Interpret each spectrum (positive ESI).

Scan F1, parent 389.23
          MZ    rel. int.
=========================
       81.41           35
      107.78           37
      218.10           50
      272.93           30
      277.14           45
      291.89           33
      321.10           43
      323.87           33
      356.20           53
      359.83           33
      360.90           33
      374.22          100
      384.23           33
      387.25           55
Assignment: Ion formula probably C21H34NaO5+. This ion alone may not settle the call. Retention 252 s.

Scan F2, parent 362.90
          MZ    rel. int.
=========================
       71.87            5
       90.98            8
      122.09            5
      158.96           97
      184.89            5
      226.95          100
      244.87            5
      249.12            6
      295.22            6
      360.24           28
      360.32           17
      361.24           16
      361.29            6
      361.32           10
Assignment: Reads as inorganic or metal-containing ion. This scan alone may not settle the call. (p = 0.73). Retention 627 s.

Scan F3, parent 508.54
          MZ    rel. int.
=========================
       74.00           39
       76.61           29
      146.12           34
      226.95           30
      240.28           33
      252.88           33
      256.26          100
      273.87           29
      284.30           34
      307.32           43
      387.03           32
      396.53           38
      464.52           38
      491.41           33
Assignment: Ion formula probably C34H70NO+. This scan alone may not settle the call. Retention 695 s.

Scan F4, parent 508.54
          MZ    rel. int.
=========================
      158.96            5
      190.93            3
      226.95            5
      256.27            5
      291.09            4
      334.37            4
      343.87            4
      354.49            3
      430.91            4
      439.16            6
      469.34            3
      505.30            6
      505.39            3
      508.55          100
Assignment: Ion formula probably C34H70NO+. This scan alone may not settle the call. Retention 696 s.

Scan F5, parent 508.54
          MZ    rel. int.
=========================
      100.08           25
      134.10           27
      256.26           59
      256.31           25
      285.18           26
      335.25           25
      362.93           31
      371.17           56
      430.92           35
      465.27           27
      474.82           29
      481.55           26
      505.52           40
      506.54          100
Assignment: Ion formula probably C34H70NO+. This scan alone may not settle the call. Retention 728 s.

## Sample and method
Species: Cyanobacteria
Instrument: maXis
Preparation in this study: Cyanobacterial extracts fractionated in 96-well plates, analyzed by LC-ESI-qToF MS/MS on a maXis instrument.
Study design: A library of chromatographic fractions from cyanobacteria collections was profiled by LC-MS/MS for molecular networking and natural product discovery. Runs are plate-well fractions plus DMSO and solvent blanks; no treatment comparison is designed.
Run details: method: LC-ESI-qToF MS/MS, maXis
Dataset: Cyanobacteria
